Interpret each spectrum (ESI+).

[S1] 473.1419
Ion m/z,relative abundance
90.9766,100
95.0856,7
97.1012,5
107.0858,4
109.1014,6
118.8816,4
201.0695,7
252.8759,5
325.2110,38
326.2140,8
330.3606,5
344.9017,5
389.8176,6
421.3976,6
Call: By mass alone: 109.1014 C8H13+, 95.0856 C7H11+. No confident formula. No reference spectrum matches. Retention time: 6.7 min.

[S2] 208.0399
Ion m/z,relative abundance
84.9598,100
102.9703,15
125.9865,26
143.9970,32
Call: Probably not a sample metabolite as such: calcium adduct ion, CaC7H10N3O2+. (p = 0.80). Retention time: 8.5 min.

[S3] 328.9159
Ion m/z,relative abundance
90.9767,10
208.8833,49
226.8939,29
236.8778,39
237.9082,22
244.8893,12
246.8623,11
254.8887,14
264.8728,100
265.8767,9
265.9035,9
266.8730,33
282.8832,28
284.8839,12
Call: Likely inorganic or metal-containing ion. (p = 0.80). Retention time: 8.4 min.

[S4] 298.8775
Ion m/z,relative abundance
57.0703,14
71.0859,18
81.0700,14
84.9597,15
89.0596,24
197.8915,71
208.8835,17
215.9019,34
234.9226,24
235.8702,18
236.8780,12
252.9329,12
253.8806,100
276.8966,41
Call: Likely inorganic or metal-containing ion. (p = 0.65). Retention time: 8.5 min.

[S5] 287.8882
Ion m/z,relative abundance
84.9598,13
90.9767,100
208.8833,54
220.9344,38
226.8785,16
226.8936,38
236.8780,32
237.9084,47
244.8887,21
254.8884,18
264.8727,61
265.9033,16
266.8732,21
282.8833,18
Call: Likely inorganic or metal-containing ion. (p = 0.80). Retention time: 8.4 min.

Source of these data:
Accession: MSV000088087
